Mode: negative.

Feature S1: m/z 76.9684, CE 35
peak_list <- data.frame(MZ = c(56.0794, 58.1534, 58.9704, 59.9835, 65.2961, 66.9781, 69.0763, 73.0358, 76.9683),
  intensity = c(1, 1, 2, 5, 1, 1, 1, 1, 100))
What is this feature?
Likely inorganic or metal-containing ion. A better scan would help confirm this. Retention 20.1 min.

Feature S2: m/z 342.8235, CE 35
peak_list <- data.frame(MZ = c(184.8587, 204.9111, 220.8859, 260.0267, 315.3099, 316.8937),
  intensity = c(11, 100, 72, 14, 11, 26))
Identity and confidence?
Likely inorganic or metal-containing ion. A better scan would help confirm this. Retention 20.1 min.

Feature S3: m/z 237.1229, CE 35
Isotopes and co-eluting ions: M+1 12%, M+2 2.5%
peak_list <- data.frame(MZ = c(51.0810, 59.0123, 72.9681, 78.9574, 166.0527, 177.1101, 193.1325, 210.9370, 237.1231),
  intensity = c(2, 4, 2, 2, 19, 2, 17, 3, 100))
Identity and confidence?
Ion formula probably C12H17N2O3-. A better scan would help confirm this. Retention 20.2 min.

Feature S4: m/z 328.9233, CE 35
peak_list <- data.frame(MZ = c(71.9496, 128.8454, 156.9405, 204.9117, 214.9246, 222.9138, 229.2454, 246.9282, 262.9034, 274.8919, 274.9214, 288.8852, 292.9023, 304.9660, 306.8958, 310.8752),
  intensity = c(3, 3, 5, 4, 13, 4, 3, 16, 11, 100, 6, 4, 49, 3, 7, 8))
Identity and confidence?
Likely inorganic or metal-containing ion. Retention 20.3 min.

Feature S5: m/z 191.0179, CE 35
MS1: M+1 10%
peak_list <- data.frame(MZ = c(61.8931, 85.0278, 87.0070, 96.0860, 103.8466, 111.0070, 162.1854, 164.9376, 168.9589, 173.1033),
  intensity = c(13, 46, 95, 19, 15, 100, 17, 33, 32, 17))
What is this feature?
Ion formula C6H7O7-; adduct and structure open. A better scan would help confirm this. Much of the strong signal is not assigned to this ion. Retention 20.3 min.

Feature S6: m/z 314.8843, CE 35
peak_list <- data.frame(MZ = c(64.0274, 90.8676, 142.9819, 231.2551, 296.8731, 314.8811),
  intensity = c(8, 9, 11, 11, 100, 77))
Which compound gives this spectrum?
Likely inorganic or metal-containing ion. Retention 20.3 min.

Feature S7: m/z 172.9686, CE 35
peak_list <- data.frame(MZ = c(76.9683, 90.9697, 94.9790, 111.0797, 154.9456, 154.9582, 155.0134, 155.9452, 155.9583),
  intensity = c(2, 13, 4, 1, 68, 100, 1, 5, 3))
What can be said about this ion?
Likely inorganic or metal-containing ion. Retention 20.4 min.

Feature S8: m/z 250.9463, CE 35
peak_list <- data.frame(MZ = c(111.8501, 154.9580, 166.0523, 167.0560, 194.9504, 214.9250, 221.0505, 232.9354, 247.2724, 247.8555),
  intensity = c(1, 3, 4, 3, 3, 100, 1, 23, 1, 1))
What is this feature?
Likely inorganic or metal-containing ion. Retention 20.5 min.

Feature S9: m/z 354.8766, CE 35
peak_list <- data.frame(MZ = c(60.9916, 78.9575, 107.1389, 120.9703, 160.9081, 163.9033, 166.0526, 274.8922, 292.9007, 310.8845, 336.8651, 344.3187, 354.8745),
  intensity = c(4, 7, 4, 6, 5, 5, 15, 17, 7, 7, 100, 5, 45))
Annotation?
Likely inorganic or metal-containing ion. Retention 20.5 min.

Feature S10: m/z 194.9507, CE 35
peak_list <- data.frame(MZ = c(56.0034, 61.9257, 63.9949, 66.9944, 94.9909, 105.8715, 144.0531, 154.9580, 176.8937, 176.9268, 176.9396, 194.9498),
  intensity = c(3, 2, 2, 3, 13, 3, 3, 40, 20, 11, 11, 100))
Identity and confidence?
Likely inorganic or metal-containing ion. Retention 20.6 min.

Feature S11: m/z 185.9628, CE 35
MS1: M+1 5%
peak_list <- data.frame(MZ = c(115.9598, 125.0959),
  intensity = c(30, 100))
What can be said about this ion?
Likely inorganic or metal-containing ion. A better scan would help confirm this. Retention 20.6 min.

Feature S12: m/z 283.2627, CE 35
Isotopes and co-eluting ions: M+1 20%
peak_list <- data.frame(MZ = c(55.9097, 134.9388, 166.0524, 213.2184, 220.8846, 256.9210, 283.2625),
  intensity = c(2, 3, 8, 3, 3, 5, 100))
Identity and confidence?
Ion formula probably C18H35O2-. Retention 20.6 min.

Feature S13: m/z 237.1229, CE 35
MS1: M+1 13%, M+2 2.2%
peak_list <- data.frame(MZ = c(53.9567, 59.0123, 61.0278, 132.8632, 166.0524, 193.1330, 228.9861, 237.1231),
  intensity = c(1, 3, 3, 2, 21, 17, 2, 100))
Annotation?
Ion formula probably C12H17N2O3-. A better scan would help confirm this. Retention 20.6 min.

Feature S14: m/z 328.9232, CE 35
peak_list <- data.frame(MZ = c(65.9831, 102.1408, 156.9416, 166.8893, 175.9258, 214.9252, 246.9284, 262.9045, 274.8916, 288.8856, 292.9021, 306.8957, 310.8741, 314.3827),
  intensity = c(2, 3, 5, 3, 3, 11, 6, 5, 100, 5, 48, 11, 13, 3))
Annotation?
Likely inorganic or metal-containing ion. Retention 20.7 min.

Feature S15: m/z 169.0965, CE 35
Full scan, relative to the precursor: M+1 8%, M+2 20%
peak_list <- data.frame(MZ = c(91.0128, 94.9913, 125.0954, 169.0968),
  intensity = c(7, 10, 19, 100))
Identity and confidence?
Ion formula probably C8H13N2O2-. A better scan would help confirm this. Retention 20.7 min.

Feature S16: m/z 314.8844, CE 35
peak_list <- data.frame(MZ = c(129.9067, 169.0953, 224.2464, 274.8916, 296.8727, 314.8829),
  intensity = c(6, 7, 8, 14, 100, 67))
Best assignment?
Likely inorganic or metal-containing ion. A better scan would help confirm this. Retention 20.8 min.

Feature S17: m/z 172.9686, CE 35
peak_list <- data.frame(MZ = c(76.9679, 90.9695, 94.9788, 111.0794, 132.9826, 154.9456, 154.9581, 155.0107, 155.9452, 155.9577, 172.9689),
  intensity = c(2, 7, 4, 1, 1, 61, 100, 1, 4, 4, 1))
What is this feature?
Likely inorganic or metal-containing ion. The spectrum may be mixed. Retention 20.9 min.

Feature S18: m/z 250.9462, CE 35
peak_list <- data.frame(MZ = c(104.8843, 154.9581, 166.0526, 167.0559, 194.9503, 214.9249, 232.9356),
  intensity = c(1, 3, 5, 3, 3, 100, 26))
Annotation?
Likely inorganic or metal-containing ion. Retention 20.9 min.

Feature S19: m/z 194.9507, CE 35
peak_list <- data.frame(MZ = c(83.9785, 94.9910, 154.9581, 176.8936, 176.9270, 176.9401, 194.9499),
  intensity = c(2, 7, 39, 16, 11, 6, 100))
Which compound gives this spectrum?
Likely inorganic or metal-containing ion. Retention 21.0 min.

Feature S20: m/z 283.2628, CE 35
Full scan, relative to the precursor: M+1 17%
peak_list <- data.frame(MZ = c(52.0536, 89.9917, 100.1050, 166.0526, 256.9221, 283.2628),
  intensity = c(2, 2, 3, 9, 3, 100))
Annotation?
Ion formula C18H35O2-; adduct and structure open. Retention 21.0 min.

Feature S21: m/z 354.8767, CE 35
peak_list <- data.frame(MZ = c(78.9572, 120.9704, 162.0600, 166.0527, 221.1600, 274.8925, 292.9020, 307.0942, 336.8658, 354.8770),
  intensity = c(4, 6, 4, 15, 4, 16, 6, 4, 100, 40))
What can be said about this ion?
Likely inorganic or metal-containing ion. Retention 21.0 min.

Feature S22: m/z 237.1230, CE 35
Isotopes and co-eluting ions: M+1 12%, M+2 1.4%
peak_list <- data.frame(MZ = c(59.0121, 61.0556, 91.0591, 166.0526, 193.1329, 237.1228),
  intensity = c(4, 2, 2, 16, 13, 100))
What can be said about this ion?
Ion formula probably C12H17N2O3-. A better scan would help confirm this. Retention 21.0 min.

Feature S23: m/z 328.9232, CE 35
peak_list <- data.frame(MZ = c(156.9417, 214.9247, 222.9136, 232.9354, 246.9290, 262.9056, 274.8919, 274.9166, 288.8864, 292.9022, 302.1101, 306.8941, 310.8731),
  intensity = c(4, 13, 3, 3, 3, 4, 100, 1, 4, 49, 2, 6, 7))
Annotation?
Likely inorganic or metal-containing ion. Retention 21.1 min.

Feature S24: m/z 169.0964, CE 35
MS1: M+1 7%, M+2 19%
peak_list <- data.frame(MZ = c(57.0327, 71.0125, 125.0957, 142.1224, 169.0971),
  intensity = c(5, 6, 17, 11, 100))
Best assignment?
Ion formula probably C8H13N2O2-. This spectrum alone may not be enough to confirm it. Retention 21.1 min.

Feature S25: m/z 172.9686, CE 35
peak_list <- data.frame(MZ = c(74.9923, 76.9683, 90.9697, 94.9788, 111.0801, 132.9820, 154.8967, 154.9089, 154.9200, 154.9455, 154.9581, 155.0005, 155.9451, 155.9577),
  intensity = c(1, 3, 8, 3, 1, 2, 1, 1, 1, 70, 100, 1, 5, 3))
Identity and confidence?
Likely inorganic or metal-containing ion. The spectrum may be mixed. Retention 21.3 min.

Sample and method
Organism: Mus musculus
Instrument: Thermo Q Exactive Orbitrap
Sample metadata: health: normal pregnancy (euglycemic); material: fetal brain; genotype: wild type dam; treatment: 13C-glucose infusion of dam for 3 hours; time: embryonic day 12
Data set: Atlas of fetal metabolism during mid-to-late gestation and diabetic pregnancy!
